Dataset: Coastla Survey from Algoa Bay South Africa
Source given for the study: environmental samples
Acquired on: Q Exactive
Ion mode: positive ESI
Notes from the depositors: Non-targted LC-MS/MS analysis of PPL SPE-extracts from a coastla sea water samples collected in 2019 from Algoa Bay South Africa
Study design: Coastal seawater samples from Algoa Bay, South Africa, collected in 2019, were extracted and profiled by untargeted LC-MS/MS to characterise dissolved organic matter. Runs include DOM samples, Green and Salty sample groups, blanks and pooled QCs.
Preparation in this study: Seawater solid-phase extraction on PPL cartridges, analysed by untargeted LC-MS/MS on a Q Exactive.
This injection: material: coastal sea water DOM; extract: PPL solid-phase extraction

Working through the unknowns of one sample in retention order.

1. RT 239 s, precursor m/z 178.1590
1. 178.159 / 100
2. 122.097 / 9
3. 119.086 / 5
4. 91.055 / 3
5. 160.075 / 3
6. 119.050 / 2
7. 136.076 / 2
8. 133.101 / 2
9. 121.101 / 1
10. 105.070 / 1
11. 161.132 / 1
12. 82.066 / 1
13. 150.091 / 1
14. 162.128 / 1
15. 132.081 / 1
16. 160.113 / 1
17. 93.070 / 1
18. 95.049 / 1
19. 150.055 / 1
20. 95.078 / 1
Likely formula C12H19N ([M+H]+, ion C12H20N+).
Peaks: 178.159: C12H20N+ precursor; 162.128: C11H16N+ loss of CH4; 161.132: C12H17+ loss of NH3; 133.101: C10H13+ loss of C2H7N; 122.097: C8H12N+ loss of C4H8; 121.101: C9H13+ loss of C3H7N; 119.086: C9H11+ loss of C3H9N; 105.070: C8H9+ loss of C4H11N; 93.070: C7H9+ loss of C5H11N; 91.055: C7H7+ loss of C5H13N; 82.066: C5H8N+ loss of C7H12

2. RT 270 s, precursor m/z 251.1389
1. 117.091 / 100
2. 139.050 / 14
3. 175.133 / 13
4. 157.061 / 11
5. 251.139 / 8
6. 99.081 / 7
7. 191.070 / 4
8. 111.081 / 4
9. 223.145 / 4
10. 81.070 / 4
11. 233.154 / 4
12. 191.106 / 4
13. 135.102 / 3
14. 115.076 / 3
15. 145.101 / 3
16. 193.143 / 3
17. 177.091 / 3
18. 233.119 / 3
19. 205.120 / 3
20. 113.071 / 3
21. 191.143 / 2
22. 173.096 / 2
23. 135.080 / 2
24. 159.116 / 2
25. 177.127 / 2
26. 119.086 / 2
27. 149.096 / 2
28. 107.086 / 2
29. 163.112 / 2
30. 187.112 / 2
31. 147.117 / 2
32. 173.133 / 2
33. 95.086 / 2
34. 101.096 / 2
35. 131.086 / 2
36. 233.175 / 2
Ion formula probably C13H19N2O3+.
Peaks: 251.139: C13H19N2O3+ precursor; 157.061: C6H9N2O3+ loss of C7H10; 139.050: C6H7N2O2+; 117.091: C6H13O2+; 111.081: C7H11O+; 99.081: C6H11O+
Possible structures for C13H18N2O3 [M+H]+ (probability): Heptabarb, CCC1(C2=CCCCCC2)C(=O)NC(=O)NC1=O 47%; something else 53%

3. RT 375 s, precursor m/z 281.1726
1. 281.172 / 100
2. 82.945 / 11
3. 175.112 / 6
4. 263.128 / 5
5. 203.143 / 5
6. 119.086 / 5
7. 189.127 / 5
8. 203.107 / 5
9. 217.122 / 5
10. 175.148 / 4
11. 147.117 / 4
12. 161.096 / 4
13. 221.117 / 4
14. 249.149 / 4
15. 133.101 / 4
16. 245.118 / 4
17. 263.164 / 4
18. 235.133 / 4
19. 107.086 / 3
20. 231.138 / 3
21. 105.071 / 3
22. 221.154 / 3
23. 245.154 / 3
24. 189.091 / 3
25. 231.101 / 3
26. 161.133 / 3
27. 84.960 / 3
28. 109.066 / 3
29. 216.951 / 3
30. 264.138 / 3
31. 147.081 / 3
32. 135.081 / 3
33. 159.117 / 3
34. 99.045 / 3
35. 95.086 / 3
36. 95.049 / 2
By mass alone: 99.045 C5H7O2+, 95.086 C7H11+.

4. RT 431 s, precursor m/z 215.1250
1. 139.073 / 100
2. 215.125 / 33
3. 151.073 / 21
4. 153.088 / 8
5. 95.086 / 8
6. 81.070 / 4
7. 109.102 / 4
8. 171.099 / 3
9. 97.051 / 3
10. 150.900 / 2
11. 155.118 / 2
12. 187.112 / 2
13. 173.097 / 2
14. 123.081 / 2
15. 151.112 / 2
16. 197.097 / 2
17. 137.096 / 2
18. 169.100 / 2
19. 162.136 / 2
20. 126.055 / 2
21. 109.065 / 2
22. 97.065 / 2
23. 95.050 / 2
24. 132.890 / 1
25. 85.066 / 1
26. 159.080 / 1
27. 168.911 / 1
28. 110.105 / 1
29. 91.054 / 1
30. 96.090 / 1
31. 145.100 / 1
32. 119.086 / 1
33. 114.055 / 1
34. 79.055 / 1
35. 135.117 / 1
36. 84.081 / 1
[M+H]+ of C7H14N6O2; a weak lead is 2-N,4-N-bis(methoxymethyl)-1,3,5-triazine-2,4,6-triamine, COCNc1nc(N)nc(NCOC)n1 or something close to it.
Possible structures for C7H14N6O2 [M+H]+ (probability): 2-N,2-N-bis(methoxymethyl)-1,3,5-triazine-2,4,6-triamine, COCN(COC)c1nc(N)nc(N)n1 30%; 2-N,4-N-bis(methoxymethyl)-1,3,5-triazine-2,4,6-triamine, COCNc1nc(N)nc(NCOC)n1 30%; something else 40%

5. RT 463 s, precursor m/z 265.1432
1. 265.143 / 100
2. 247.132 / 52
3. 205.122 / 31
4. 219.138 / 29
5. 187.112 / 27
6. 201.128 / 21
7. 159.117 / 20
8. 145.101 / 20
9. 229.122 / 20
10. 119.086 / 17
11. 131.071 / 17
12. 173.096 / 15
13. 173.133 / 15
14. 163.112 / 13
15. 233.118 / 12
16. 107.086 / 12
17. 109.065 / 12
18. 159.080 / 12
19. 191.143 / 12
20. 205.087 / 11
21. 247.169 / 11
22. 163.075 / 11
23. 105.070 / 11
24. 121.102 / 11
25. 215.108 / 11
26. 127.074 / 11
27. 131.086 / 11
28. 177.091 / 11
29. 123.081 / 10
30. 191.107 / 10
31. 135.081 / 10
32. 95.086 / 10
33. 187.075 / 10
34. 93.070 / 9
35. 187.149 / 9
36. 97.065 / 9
The ion is C15H21O4+.
Peaks: 265.143: C15H21O4+ precursor; 233.118: C14H17O3+ loss of CH4O; 219.138: C14H19O2+ loss of CH2O2; 215.108: C14H15O2+ loss of CH6O2; 205.122: C13H17O2+ loss of C2H4O2; 205.087: C12H13O3+ loss of C3H8O; 201.128: C14H17O+ loss of CH2O2 + H2O; 191.143: C13H19O+ loss of C2H2O3; 191.107: C12H15O2+ loss of C3H6O2; 187.149: C14H19+ loss of CH2O4; 187.112: C13H15O+ loss of C2H6O3; 187.075: C12H11O2+ loss of C3H10O2; 177.091: C11H13O2+ loss of C4H8O2; 173.133: C13H17+ loss of C2H4O4; 173.096: C12H13O+ loss of C3H8O3; 163.112: C11H15O+; 163.075: C10H11O2+; 159.117: C12H15+; 159.080: C11H11O+; 145.101: C11H13+; 135.081: C9H11O+; 131.086: C10H11+; 131.071: C6H11O3+; 123.081: C8H11O+; 121.102: C9H13+; 119.086: C9H11+; 109.065: C7H9O+; 107.086: C8H11+; 105.070: C8H9+; 97.065: C6H9O+; 95.086: C7H11+; 93.070: C7H9+
Possible structures (probability): CC(C(=O)O)=C1CCC2(C)CCC(=O)C(C)C2C1=O as [M+H]+ 35%; artemisinin, CC1CCC2C(C)C(=O)OC3OC4(C)CCC1C32OO4 as [M+H-H2O]+ 8%; something else 57%

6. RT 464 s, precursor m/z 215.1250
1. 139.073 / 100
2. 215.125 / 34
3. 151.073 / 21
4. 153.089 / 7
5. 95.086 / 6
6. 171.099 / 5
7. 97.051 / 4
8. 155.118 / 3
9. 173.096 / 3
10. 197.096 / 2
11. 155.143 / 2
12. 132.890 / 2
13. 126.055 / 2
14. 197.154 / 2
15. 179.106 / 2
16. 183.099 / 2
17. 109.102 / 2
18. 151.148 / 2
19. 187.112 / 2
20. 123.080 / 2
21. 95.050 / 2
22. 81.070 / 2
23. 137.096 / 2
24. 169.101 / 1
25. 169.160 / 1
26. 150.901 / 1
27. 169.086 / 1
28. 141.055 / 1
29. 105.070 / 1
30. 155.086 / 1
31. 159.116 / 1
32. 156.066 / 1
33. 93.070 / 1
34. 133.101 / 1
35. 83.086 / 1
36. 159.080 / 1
[M+H]+ of C7H14N6O2; a weak lead is 2-N,4-N-bis(methoxymethyl)-1,3,5-triazine-2,4,6-triamine, COCNc1nc(N)nc(NCOC)n1 or something close to it.
Possible structures for C7H14N6O2 [M+H]+ (probability): 2-N,2-N-bis(methoxymethyl)-1,3,5-triazine-2,4,6-triamine, COCN(COC)c1nc(N)nc(N)n1 30%; 2-N,4-N-bis(methoxymethyl)-1,3,5-triazine-2,4,6-triamine, COCNc1nc(N)nc(NCOC)n1 30%; something else 40%

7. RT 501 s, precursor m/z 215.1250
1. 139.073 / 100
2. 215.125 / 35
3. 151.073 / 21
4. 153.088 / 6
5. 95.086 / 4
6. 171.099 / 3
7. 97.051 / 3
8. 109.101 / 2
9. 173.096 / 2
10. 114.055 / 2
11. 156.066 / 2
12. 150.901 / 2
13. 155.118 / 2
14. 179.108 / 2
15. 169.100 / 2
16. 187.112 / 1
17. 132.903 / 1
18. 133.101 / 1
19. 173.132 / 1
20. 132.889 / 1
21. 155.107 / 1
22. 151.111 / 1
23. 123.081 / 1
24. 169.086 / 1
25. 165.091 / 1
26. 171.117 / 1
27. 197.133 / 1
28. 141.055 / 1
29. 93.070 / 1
[M+H]+ of C7H14N6O2; a weak lead is 2-N,4-N-bis(methoxymethyl)-1,3,5-triazine-2,4,6-triamine, COCNc1nc(N)nc(NCOC)n1 or something close to it.
Possible structures for C7H14N6O2 [M+H]+ (probability): 2-N,2-N-bis(methoxymethyl)-1,3,5-triazine-2,4,6-triamine, COCN(COC)c1nc(N)nc(N)n1 30%; 2-N,4-N-bis(methoxymethyl)-1,3,5-triazine-2,4,6-triamine, COCNc1nc(N)nc(NCOC)n1 30%; something else 40%

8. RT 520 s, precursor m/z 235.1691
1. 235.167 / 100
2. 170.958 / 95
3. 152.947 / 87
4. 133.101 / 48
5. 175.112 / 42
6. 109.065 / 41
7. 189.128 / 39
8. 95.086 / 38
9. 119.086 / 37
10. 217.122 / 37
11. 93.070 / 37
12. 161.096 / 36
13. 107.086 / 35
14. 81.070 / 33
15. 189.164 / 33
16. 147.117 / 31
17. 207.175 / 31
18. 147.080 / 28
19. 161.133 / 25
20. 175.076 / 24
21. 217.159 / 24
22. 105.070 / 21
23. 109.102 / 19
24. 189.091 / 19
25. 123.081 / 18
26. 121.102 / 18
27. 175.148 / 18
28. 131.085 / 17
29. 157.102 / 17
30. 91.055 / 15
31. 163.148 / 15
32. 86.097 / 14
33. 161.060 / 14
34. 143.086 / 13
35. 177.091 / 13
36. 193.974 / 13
Losses from the precursor: H2O to 217.159, CO to 207.175, CH2O2 to 189.164, C2H6O to 189.128. By mass alone: 163.148 C12H19+, 161.133 C12H17+, 147.117 C11H15+, 133.101 C10H13+, 131.085 C10H11+, 123.081 C8H11O+, 121.102 C9H13+, 119.086 C9H11+, 109.102 C8H13+, 109.065 C7H9O+, 107.086 C8H11+, 105.070 C8H9+, 95.086 C7H11+, 93.070 C7H9+, 91.055 C7H7+, 86.097 C5H12N+, 81.070 C6H9+. Often a marker: 91.055 (benzyl or tropylium), 86.097 (leucine or isoleucine immonium); isomers are possible.

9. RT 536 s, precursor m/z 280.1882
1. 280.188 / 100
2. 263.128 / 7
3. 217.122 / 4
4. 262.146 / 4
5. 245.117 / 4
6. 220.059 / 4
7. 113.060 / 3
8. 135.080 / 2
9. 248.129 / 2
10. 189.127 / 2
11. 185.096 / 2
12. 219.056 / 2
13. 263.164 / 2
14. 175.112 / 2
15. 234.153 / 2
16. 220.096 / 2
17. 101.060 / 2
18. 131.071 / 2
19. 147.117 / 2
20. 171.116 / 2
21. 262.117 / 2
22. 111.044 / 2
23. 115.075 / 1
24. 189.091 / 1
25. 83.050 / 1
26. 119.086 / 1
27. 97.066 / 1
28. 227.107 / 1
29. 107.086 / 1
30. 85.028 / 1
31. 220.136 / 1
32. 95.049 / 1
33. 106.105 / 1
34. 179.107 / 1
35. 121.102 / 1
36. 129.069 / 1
The ion is C14H27NNaO3+. Another ion of the same compound would help confirm this.

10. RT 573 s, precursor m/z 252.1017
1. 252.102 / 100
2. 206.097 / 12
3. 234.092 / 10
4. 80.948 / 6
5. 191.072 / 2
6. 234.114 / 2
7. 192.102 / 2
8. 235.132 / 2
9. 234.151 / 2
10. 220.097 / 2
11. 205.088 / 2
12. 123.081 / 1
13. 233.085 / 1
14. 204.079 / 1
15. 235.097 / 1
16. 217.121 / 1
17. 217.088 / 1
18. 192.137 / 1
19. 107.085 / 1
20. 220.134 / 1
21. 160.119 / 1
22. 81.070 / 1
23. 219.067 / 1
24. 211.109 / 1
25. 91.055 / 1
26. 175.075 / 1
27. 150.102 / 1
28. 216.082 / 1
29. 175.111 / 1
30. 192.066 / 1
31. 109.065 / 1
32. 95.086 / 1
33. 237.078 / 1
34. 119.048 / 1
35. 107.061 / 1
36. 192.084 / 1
Losses from the precursor: H2O to 234.092, CH2O2 to 206.097. By mass alone: 123.081 C8H11O+, 109.065 C7H9O+, 95.086 C7H11+, 91.055 C7H7+, 81.070 C6H9+.

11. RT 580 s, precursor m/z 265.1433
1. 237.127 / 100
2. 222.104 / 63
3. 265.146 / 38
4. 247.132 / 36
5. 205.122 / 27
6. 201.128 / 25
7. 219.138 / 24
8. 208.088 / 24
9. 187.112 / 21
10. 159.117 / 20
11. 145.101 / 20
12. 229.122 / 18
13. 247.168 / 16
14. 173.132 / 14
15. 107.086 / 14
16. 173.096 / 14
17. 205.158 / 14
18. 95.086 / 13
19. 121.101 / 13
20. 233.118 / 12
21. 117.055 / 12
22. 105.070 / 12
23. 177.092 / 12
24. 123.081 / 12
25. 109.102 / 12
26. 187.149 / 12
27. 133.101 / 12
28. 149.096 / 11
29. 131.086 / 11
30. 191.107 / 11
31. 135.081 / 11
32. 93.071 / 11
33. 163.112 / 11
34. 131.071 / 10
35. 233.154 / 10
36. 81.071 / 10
The ion is C15H21O4+.
Peaks: 265.146: C15H21O4+ precursor; 233.118: C14H17O3+ loss of CH4O; 229.122: C15H17O2+ loss of 2 H2O; 219.138: C14H19O2+ loss of CH2O2; 205.122: C13H17O2+ loss of C2H4O2; 201.128: C14H17O+ loss of CH2O2 + H2O; 191.107: C12H15O2+ loss of C3H6O2; 187.149: C14H19+ loss of CH2O4; 187.112: C13H15O+ loss of C2H6O3; 177.092: C11H13O2+ loss of C4H8O2; 173.132: C13H17+ loss of C2H4O4; 173.096: C12H13O+ loss of C3H8O3; 163.112: C11H15O+; 159.117: C12H15+; 149.096: C10H13O+; 145.101: C11H13+; 135.081: C9H11O+; 133.101: C10H13+; 131.086: C10H11+; 131.071: C6H11O3+; 123.081: C8H11O+; 121.101: C9H13+; 117.055: C5H9O3+; 109.102: C8H13+; 107.086: C8H11+; 105.070: C8H9+; 95.086: C7H11+; 93.071: C7H9+; 81.071: C6H9+
Possible structures for C15H20O4 [M+H]+ (probability): CC(C(=O)O)=C1CCC2(C)CCC(=O)C(C)C2C1=O 15%; something else 85%

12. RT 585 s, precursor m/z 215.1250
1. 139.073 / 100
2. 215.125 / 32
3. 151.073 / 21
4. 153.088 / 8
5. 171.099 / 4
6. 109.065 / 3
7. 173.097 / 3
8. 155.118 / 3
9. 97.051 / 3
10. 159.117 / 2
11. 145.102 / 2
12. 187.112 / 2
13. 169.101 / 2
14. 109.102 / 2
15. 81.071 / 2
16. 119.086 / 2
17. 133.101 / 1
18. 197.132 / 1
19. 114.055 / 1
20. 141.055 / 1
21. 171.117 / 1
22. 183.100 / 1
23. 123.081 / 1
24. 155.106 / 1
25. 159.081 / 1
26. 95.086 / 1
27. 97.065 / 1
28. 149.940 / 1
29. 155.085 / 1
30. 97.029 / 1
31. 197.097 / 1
[M+H]+ of C7H14N6O2; a weak lead is 2-N,4-N-bis(methoxymethyl)-1,3,5-triazine-2,4,6-triamine, COCNc1nc(N)nc(NCOC)n1 or something close to it.
Possible structures for C7H14N6O2 [M+H]+ (probability): 2-N,2-N-bis(methoxymethyl)-1,3,5-triazine-2,4,6-triamine, COCN(COC)c1nc(N)nc(N)n1 30%; 2-N,4-N-bis(methoxymethyl)-1,3,5-triazine-2,4,6-triamine, COCNc1nc(N)nc(NCOC)n1 30%; something else 40%

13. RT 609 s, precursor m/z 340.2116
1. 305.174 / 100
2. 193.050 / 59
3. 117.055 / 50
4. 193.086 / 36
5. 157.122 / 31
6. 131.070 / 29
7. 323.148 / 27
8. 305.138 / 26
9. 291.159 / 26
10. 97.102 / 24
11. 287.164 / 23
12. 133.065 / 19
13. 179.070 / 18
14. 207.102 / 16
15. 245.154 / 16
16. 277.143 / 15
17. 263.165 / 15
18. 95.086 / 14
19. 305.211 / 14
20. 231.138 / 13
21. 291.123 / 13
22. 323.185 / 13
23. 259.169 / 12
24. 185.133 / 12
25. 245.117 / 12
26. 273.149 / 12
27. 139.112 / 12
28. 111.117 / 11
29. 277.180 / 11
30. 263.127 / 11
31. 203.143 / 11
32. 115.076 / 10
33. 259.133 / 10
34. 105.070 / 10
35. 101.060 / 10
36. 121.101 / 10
Likely formula C18H26O5 ([M+NH4]+, ion C18H30NO5+).
Peaks: 323.185: C18H27O5+ loss of NH3; 305.174: C18H25O4+ loss of H2O + NH3; 291.159: C17H23O4+ loss of CH7NO; 287.164: C18H23O3+ loss of 2 H2O + NH3; 277.180: C17H25O3+ loss of CH5NO2; 277.143: C16H21O4+ loss of C2H9NO; 273.149: C17H21O3+ loss of CH9NO2; 263.165: C16H23O3+ loss of C2H7NO2; 259.169: C17H23O2+ loss of CH7NO3; 259.133: C16H19O3+ loss of C2H11NO2; 245.154: C16H21O2+ loss of C2H9NO3; 245.117: C15H17O3+ loss of C3H13NO2; 231.138: C15H19O2+; 207.102: C12H15O3+; 203.143: C14H19O+; 193.086: C11H13O3+; 185.133: C14H17+; 179.070: C10H11O3+; 157.122: C9H17O2+; 139.112: C9H15O+; 133.065: C9H9O+; 131.070: C6H11O3+; 121.101: C9H13+; 117.055: C5H9O3+; 115.076: C6H11O2+; 111.117: C8H15+; 105.070: C8H9+; 101.060: C5H9O2+; 97.102: C7H13+; 95.086: C7H11+

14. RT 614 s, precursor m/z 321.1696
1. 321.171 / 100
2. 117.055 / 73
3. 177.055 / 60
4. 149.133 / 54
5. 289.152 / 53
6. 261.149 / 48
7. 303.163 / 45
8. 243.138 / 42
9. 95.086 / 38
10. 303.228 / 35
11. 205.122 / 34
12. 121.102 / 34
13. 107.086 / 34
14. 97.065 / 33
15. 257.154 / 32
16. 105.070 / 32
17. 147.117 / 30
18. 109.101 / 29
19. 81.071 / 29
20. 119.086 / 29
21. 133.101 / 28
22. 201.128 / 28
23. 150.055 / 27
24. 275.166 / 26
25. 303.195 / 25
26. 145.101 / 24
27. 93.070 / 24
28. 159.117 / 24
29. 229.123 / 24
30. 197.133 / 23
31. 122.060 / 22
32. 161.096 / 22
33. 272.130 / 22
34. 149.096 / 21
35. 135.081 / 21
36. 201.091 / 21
Likely formula C18H24O5 ([M+H]+, ion C18H25O5+).
Peaks: 321.171: C18H25O5+ precursor; 275.166: C17H23O3+ loss of CH2O2; 261.149: C16H21O3+ loss of C2H4O2; 257.154: C17H21O2+ loss of CH2O2 + H2O; 243.138: C16H19O2+ loss of C2H6O3; 229.123: C15H17O2+ loss of C3H8O3; 205.122: C13H17O2+; 201.128: C14H17O+; 201.091: C13H13O2+; 197.133: C15H17+; 177.055: C10H9O3+; 161.096: C11H13O+; 159.117: C12H15+; 149.133: C11H17+; 149.096: C10H13O+; 147.117: C11H15+; 145.101: C11H13+; 135.081: C9H11O+; 133.101: C10H13+; 121.102: C9H13+; 119.086: C9H11+; 117.055: C5H9O3+; 109.101: C8H13+; 107.086: C8H11+; 105.070: C8H9+; 97.065: C6H9O+; 95.086: C7H11+; 93.070: C7H9+; 81.071: C6H9+

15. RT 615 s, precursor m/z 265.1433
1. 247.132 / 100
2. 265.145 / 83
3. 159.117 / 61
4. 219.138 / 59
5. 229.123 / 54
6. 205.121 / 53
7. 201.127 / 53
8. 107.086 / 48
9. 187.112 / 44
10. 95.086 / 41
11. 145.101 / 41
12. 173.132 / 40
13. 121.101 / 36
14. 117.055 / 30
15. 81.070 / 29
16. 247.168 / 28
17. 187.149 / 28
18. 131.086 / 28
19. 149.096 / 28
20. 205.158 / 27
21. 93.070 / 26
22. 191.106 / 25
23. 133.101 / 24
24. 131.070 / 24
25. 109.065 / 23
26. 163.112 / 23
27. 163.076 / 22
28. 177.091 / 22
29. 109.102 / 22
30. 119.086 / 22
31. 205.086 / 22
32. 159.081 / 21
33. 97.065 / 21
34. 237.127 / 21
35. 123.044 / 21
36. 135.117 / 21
The ion is C15H21O4+.
Peaks: 265.145: C15H21O4+ precursor; 229.123: C15H17O2+ loss of 2 H2O; 219.138: C14H19O2+ loss of CH2O2; 205.086: C12H13O3+ loss of C3H8O; 201.127: C14H17O+ loss of CH2O2 + H2O; 187.149: C14H19+ loss of CH2O4; 187.112: C13H15O+ loss of C2H6O3; 177.091: C11H13O2+ loss of C4H8O2; 173.132: C13H17+ loss of C2H4O4; 163.112: C11H15O+; 163.076: C10H11O2+; 159.117: C12H15+; 159.081: C11H11O+; 149.096: C10H13O+; 145.101: C11H13+; 135.117: C10H15+; 133.101: C10H13+; 131.086: C10H11+; 131.070: C6H11O3+; 123.044: C7H7O2+; 121.101: C9H13+; 119.086: C9H11+; 117.055: C5H9O3+; 109.102: C8H13+; 109.065: C7H9O+; 107.086: C8H11+; 97.065: C6H9O+; 95.086: C7H11+; 93.070: C7H9+; 81.070: C6H9+

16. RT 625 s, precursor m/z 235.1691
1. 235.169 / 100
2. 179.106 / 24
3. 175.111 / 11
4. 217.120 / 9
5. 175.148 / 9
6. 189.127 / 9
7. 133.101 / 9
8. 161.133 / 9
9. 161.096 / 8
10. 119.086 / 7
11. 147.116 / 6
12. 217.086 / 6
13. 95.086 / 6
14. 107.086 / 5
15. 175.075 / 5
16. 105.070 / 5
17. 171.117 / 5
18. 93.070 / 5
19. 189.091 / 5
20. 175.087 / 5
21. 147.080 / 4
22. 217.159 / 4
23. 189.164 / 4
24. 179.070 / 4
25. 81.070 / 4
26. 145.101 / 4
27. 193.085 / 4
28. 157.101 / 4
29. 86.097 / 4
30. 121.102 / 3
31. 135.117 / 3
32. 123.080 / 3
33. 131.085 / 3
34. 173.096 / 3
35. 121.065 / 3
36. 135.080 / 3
Losses from the precursor: H2O to 217.159, C2H6O to 189.127, C4H8 to 179.106, C2H4O2 to 175.148. By mass alone: 161.133 C12H17+, 135.117 C10H15+, 135.080 C9H11O+, 133.101 C10H13+, 123.080 C8H11O+, 121.102 C9H13+, 121.065 C8H9O+, 119.086 C9H11+, 107.086 C8H11+, 105.070 C8H9+, 95.086 C7H11+, 93.070 C7H9+, 86.097 C5H12N+, 81.070 C6H9+.
